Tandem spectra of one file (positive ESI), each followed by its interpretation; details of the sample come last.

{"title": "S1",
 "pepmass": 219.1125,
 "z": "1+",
 "data": {"61.0400": 6, "83.0605": [10, "C4H7N2+"], "84.0445": [79, "C4H6NO+"], "88.0394": [5, "C3H6NO2+"], "89.0597": 7, "91.0542": [50, "C7H7+"], "101.0708": [7, "C4H9N2O+"], "102.0549": [10, "C4H8NO2+"], "113.0596": [8, "C6H9O2+"], "130.0500": 4, "133.0858": 3, "136.0757": [100, "C8H10NO+ loss of C4H5NO"], "137.0795": 3, "163.0752": 3}}
Call: Likely formula C12H14N2O2 ([M+H]+, ion C12H15N2O2+). It comes off at 1.5 min.

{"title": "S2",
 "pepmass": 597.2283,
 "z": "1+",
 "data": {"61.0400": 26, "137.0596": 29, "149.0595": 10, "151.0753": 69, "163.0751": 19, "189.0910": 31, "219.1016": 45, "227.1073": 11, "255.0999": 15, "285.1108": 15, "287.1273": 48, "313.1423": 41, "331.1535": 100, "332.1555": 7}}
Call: Ranked ion formulas (unconfirmed): C27H37N2O13+, score 0.56. If right, neutral C27H33NO13, [M+NH4]+. Under C27H37N2O13+: main product ions: 331.1535 C19H23O5+, 313.1423 C19H21O4+, 287.1273 C17H19O4+, 285.1108 C17H17O4+, 227.1073 C15H15O2+, 219.1016 C13H15O3+, 189.0910 C12H13O2+, 163.0751 C10H11O2+, 151.0753 C9H11O2+, 149.0595 C9H9O2+, 137.0596 C8H9O2+. It comes off at 3.0 min.

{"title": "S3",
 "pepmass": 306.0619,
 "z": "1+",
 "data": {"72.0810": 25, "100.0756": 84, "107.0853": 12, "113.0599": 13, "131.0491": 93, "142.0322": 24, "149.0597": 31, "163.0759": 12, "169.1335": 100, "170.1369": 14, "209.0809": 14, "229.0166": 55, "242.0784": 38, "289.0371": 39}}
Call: By mass alone: 107.0853 C8H11+, 100.0756 C5H10NO+, 72.0810 C4H10N+. It comes off at 2.0 min.

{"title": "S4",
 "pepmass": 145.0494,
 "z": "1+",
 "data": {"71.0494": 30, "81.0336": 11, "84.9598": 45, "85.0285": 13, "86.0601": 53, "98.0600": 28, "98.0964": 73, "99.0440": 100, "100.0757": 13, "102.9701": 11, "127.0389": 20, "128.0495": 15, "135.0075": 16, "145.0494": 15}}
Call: The ion is C6H9O4+. It comes off at 2.0 min.

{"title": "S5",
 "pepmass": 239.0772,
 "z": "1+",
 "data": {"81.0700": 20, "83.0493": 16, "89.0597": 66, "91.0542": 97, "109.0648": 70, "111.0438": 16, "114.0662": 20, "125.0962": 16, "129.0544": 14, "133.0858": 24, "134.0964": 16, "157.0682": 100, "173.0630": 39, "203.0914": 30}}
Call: Ranked ion formulas (unconfirmed): C9H19O3S2+, score 0.65. If right, neutral C9H18O3S2, [M+H]+. Under C9H19O3S2+: main product ions: 173.0630 C8H13O2S+, 157.0682 C8H13OS+, 133.0858 C6H13O3+, 129.0544 C6H9O3+, 125.0962 C8H13O+, 111.0438 C6H7O2+, 109.0648 C7H9O+, 91.0542 C7H7+, 89.0597 C4H9O2+, 83.0493 C5H7O+, 81.0700 C6H9+. It comes off at 0.9 min.

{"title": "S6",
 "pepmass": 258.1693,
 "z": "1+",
 "data": {"61.0400": 7, "76.0395": [19, "C2H6NO2+"], "81.0700": [100, "C6H9+"], "93.0699": [8, "C7H9+"], "95.0854": [22, "C7H11+"], "117.0697": [9, "C9H9+"], "131.0856": [8, "C10H11+"], "137.1324": [73, "C10H17+"], "147.1166": [9, "C11H15+"], "155.1431": [14, "C10H19O+"], "159.0804": [10, "C11H11O+ loss of C2H13NO3"], "165.1271": [8, "C11H17O+ loss of C2H7NO3"], "181.0856": [7, "C10H13O3+ loss of C3H11NO"], "183.1379": [50, "C11H19O2+ loss of C2H5NO2"]}}
Call: Likely formula C13H23NO4 ([M+H]+, ion C13H24NO4+). Class: Carboxylic acids and derivatives. It comes off at 3.1 min.

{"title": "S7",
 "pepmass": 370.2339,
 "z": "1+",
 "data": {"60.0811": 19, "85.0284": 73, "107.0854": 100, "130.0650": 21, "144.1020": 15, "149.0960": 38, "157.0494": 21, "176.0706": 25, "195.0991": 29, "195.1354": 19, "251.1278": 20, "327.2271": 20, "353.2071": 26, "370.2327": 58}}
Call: Mass differences fit NH3 to 353.2071. Ranked ion formulas (unconfirmed): C18H32N3O5+, score 0.89. If right, neutral C18H31N3O5, [M+H]+. Under C18H32N3O5+: assigned ions: 353.2071 C18H29N2O5+, 327.2271 C17H31N2O4+, 251.1278 C14H19O4+, 176.0706 C10H10NO2+, 157.0494 C7H9O4+, 149.0960 C10H13O+, 144.1020 C7H14NO2+, 130.0650 C9H8N+, 107.0854 C8H11+, 85.0284 C4H5O2+, 60.0811 C3H10N+. It comes off at 2.7 min.

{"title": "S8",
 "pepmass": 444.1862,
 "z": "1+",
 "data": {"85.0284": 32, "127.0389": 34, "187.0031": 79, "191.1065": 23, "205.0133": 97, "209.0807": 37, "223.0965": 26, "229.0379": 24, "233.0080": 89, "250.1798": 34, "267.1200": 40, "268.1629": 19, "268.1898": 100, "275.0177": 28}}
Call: By mass alone: 127.0389 C6H7O3+, 85.0284 C4H5O2+. It comes off at 2.3 min.

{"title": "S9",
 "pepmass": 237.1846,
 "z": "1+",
 "data": {"61.0400": 47, "81.0700": [32, "C6H9+"], "85.0648": [63, "C5H9O+"], "93.0698": [62, "C7H9+"], "95.0855": [30, "C7H11+"], "109.1011": [40, "C8H13+"], "113.0596": [30, "C6H9O2+"], "123.1168": [32, "C9H15+"], "133.0647": 78, "133.1011": [28, "C10H13+"], "135.0803": [28, "C9H11O+"], "137.0597": [38, "C8H9O2+"], "177.0909": 34, "179.0702": 100}}
Call: The ion is C15H25O2+. It comes off at 3.0 min.

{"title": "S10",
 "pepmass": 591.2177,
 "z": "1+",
 "data": {"70.0655": 2, "146.0600": [18, "C9H8NO+"], "188.0705": [100, "C11H10NO2+"], "189.0738": 8, "205.0971": [36, "C11H13N2O2+"]}}
Call: Tentative composition C28H35N2O12+. It comes off at 1.0 min.

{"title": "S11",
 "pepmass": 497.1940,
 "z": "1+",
 "data": {"60.0812": [14, "C3H10N+"], "81.0699": [7, "C6H9+"], "85.0285": [99, "C4H5O2+"], "95.0856": [15, "C7H11+"], "123.0804": [11, "C8H11O+"], "134.0599": [6, "C8H8NO+"], "144.1018": [7, "C7H14NO2+"], "146.0600": [11, "C9H8NO+"], "188.0705": [64, "C11H10NO2+"], "205.0972": [16, "C11H13N2O2+"], "225.1120": [18, "C12H17O4+"], "284.1852": [100, "C15H26NO4+"], "285.1876": 8, "302.1945": 17}}
Call: Tentative composition C19H33N2O13+. It comes off at 1.0 min.

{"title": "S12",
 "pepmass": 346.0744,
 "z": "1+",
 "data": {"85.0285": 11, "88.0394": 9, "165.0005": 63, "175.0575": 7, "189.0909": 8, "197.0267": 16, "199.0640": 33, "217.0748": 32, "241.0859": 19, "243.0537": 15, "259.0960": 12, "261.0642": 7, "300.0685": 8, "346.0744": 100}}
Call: Mass differences fit CH2O2 to 300.0685. By mass alone: 88.0394 C3H6NO2+, 85.0285 C4H5O2+. It comes off at 2.7 min.

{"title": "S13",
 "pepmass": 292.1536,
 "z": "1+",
 "data": {"85.0285": [6, "C4H5O2+"], "86.0059": 3, "86.0965": [9, "C5H12N+"], "132.0114": 5, "132.0842": 4, "132.1019": [4, "C6H14NO2+"], "199.0897": 4, "230.1287": 20, "245.0952": 7, "246.1485": [18, "C15H20NO2+ loss of CH2O2"], "274.1172": 4, "274.1433": [41, "C16H20NO3+ loss of H2O"], "275.1467": 4, "292.1545": [100, "C16H22NO4+ precursor"]}}
Call: The ion is C16H22NO4+. A better scan would help confirm this. It comes off at 2.1 min.

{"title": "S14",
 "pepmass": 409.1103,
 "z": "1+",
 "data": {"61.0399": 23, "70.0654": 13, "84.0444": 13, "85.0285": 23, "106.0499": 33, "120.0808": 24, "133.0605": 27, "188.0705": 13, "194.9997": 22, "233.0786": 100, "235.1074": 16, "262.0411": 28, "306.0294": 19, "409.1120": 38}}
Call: Mass differences fit C6H8O6 to 233.0786. By mass alone: 120.0808 C8H10N+, 106.0499 C3H8NO3+, 85.0285 C4H5O2+, 84.0444 C4H6NO+, 70.0654 C4H8N+. Often a marker: 120.0808 (phenylalanine immonium); isomers are possible. It comes off at 1.1 min.

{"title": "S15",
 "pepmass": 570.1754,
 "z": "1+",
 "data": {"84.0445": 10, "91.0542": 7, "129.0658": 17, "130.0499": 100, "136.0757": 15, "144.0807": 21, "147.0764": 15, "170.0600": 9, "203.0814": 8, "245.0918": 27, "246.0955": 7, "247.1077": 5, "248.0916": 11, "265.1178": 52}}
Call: By mass alone: 147.0764 C5H11N2O3+, 144.0807 C10H10N+, 136.0757 C8H10NO+, 130.0499 C5H8NO3+, 129.0658 C5H9N2O2+, 91.0542 C7H7+, 84.0445 C4H6NO+. It comes off at 1.5 min.

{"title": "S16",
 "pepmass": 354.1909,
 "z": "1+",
 "data": {"60.0812": [15, "C3H10N+"], "85.0284": [33, "C4H5O2+"], "103.0387": [5, "C4H7O3+"], "107.0492": [6, "C7H7O+"], "130.0652": [5, "C9H8N+"], "133.0647": [100, "C9H9O+"], "134.0677": 4, "144.1017": 3, "145.0494": [6, "C6H9O4+"], "151.0390": [21, "C8H7O3+"], "175.0757": [6, "C11H11O2+"], "193.0857": [35, "C11H13O3+"], "241.1547": 4, "354.1913": [56, "C18H28NO6+ precursor"]}}
Call: Tentative composition C18H28NO6+. It comes off at 1.8 min.

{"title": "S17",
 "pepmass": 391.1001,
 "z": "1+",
 "data": {"57.0704": [9, "C4H9+"], "70.0654": 5, "71.0858": [15, "C5H11+"], "137.0597": [23, "C8H9O2+"], "138.0629": 3, "141.0181": 3, "149.0233": [100, "C8H5O3+"], "167.0337": [10, "C8H7O4+"], "179.0706": [14, "C10H11O3+"], "197.0810": [4, "C10H13O4+"], "215.0678": [43, "C11H12NaO3+"], "215.1248": 8, "244.1077": 8, "391.1003": [12, "C17H20NaO9+ precursor"]}}
Call: Tentative composition C17H20NaO9+. This ion alone may not settle the call. It comes off at 1.8 min.

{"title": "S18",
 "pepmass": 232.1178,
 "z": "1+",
 "data": {"61.0401": 25, "85.0284": [24, "C4H5O2+"], "86.0965": [100, "C5H12N+"], "89.0596": [23, "C4H9O2+"], "91.0542": [30, "C7H7+"], "100.0392": [25, "C4H6NO2+"], "101.0233": [28, "C4H5O3+"], "105.0699": [16, "C8H9+"], "132.1021": [18, "C6H14NO2+"], "151.0754": [27, "C9H11O2+ loss of CH7NO3"], "168.1021": [21, "C9H14NO2+ loss of CH2O2 + H2O"], "186.1123": [28, "C9H16NO3+ loss of CH2O2"], "197.0804": [16, "C10H13O4+ loss of H2O + NH3"], "214.1068": [16, "C10H16NO4+ loss of H2O"]}}
Call: [M+H]+ of C10H17NO5; a weak lead is 2-(3-carboxypropanoylamino)-3-methylpentanoic acid, CCC(C)C(NC(=O)CCC(=O)O)C(=O)O or something close to it. It comes off at 2.4 min.
Chance of each structure for C10H17NO5 [M+H]+: 2-(3-carboxypropanoylamino)-3-methylpentanoic acid, CCC(C)C(NC(=O)CCC(=O)O)C(=O)O, p=0.13; not listed, p=0.87

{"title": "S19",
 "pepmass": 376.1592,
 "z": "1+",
 "data": {"70.0654": 5, "85.0285": [7, "C4H5O2+"], "86.0965": 7, "106.0499": 7, "119.0855": [7, "C9H11+"], "123.0805": [6, "C8H11O+"], "137.0596": [10, "C8H9O2+"], "141.0181": [33, "C6H5O4+"], "147.0804": [24, "C10H11O+"], "149.0598": [7, "C9H9O2+"], "159.0287": [5, "C6H7O5+"], "165.0910": [100, "C10H13O2+"], "166.0947": 4, "217.0819": 4}}
Call: Likely formula C16H22O9 ([M+NH4]+, ion C16H26NO9+). It comes off at 1.1 min.

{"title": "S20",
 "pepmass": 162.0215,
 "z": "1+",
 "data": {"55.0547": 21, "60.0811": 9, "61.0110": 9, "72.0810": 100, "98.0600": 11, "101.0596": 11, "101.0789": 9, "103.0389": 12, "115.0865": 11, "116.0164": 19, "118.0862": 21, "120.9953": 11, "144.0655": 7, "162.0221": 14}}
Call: The ion is C5H8NO3S+. It comes off at 0.6 min.

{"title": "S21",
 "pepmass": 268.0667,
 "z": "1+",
 "data": {"61.0401": 8, "84.0444": [29, "C4H6NO+"], "84.0810": [7, "C5H10N+"], "88.0393": [97, "C3H6NO2+"], "89.0420": 47, "99.0440": [26, "C5H7O2+"], "121.0140": [63, "C4H9S2+"], "121.0278": [19, "C7H5O2+"], "130.0498": [100, "C5H8NO3+"], "136.0619": 10, "180.0115": 16, "205.1079": 12, "208.1454": 17, "250.1435": 8}}
Call: [M+H]+ of C9H17NO4S2; a weak lead is CSCCCS(=O)CC(NC(C)=O)C(=O)O or something close to it. Class: Carboxylic acids and derivatives. It comes off at 0.7 min.
Chance of each structure for C9H17NO4S2 [M+H]+: CSCCCS(=O)CC(NC(C)=O)C(=O)O, p=0.35; not listed, p=0.65

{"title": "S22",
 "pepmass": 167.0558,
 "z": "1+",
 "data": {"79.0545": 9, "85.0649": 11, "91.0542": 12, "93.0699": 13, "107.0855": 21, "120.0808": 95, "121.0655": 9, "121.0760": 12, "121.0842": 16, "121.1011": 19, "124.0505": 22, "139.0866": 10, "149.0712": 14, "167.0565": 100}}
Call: Likely formula C6H6N4O2 ([M+H]+, ion C6H7N4O2+). Some main peaks are unassigned, so the spectrum may be mixed. It comes off at 1.4 min.

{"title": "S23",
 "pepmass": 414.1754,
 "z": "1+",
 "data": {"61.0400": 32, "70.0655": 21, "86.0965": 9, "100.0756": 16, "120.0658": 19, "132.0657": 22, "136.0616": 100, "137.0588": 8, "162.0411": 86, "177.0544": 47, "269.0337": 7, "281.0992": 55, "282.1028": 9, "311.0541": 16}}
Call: By mass alone: 162.0411 C6H4N5O+, 136.0616 C5H6N5+, 132.0657 C5H10NO3+, 120.0658 C4H10NO3+, 100.0756 C5H10NO+, 86.0965 C5H12N+, 70.0655 C4H8N+. Often a marker: 136.0616 (protonated adenine), 70.0655 (proline immonium); isomers are possible. It comes off at 2.0 min.

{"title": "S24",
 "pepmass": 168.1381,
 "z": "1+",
 "data": {"57.0703": [7, "C4H9+"], "69.0701": [16, "C5H9+ loss of C5H9NO"], "79.0543": [5, "C6H7+ loss of C4H11NO"], "93.0698": [5, "C7H9+ loss of C3H9NO"], "107.0854": [15, "C8H11+ loss of C2H7NO"], "112.0756": [20, "C6H10NO+ loss of C4H8"], "121.1011": [6, "C9H13+ loss of CH5NO"], "123.0804": [5, "C8H11O+ loss of C2H7N"], "126.0912": [73, "C7H12NO+ loss of C3H6"], "126.1274": [5, "C8H16N+ loss of C2H2O"], "149.0961": 7, "150.0549": 9, "151.1116": [6, "C10H15O+ loss of NH3"], "168.1382": [100, "C10H18NO+ precursor"]}}
Call: Likely formula C10H17NO ([M+H]+, ion C10H18NO+). It comes off at 2.3 min.

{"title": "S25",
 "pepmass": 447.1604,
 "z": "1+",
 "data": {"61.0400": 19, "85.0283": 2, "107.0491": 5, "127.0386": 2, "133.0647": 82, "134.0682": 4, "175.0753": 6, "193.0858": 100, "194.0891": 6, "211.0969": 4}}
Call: Ranked ion formulas (unconfirmed): C18H27N2O11+, score 0.84. If right, neutral C18H26N2O11, [M+H]+. Under C18H27N2O11+: fragments: 193.0858 C11H13O3+, 175.0753 C11H11O2+, 133.0647 C9H9O+, 107.0491 C7H7O+. It comes off at 0.8 min.

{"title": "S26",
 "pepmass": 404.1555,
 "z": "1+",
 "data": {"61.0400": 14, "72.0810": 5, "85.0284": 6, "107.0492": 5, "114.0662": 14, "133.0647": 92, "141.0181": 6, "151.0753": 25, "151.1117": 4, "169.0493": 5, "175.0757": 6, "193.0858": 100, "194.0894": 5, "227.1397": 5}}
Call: By mass alone: 114.0662 C4H8N3O+, 85.0284 C4H5O2+. Ranked ion formulas (unconfirmed): C18H22N5O6+, score 0.27. It comes off at 0.8 min.

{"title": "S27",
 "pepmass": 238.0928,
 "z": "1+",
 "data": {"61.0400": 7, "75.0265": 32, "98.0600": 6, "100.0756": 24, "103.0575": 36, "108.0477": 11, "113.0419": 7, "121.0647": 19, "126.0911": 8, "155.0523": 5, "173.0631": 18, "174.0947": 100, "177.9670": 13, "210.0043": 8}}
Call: Ranked ion formulas (unconfirmed): C9H20NO2S2+, score 0.52. If right, neutral C9H19NO2S2, [M+H]+. Under C9H20NO2S2+: fragment formulas: 174.0947 C8H16NOS+, 173.0631 C8H13O2S+, 155.0523 C8H11OS+, 126.0911 C7H12NO+, 121.0647 C8H9O+, 113.0419 C6H9S+, 108.0477 C3H10NOS+, 103.0575 C5H11S+, 100.0756 C5H10NO+, 98.0600 C5H8NO+, 75.0265 C3H7S+. It comes off at 1.9 min.

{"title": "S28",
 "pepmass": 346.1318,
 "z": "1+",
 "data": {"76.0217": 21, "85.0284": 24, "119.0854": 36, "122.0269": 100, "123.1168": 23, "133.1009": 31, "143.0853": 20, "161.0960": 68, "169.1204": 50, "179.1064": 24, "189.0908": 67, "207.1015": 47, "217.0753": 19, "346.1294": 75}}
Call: Ranked ion formulas (unconfirmed): C15H24NO6S+, score 0.64. If right, neutral C15H23NO6S, [M+H]+. Under C15H24NO6S+: peaks explained: 207.1015 C12H15O3+, 189.0908 C12H13O2+, 179.1064 C11H15O2+, 161.0960 C11H13O+, 143.0853 C11H11+, 133.1009 C10H13+, 123.1168 C9H15+, 122.0269 C3H8NO2S+, 119.0854 C9H11+, 85.0284 C4H5O2+, 76.0217 C2H6NS+. It comes off at 2.8 min.

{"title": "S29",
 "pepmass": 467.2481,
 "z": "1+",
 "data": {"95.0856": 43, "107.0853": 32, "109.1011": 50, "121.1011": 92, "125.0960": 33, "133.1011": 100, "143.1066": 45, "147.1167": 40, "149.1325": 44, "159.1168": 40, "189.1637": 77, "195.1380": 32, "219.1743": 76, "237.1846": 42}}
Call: Ranked ion formulas (unconfirmed): C21H39O11+, score 0.85. If right, neutral C21H38O11, [M+H]+. Under C21H39O11+: main product ions: 237.1846 C15H25O2+, 219.1743 C15H23O+, 195.1380 C12H19O2+, 189.1637 C14H21+, 159.1168 C12H15+, 149.1325 C11H17+, 147.1167 C11H15+, 143.1066 C8H15O2+, 133.1011 C10H13+, 125.0960 C8H13O+, 121.1011 C9H13+, 109.1011 C8H13+, 107.0853 C8H11+, 95.0856 C7H11+. It comes off at 2.9 min.

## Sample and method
Organism or sample type: Homo sapiens
MS platform: Q Exactive
This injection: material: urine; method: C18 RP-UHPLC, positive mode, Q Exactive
Title: IIN - Seed Urine Data
Keywords: Urine, Diabetes, Human
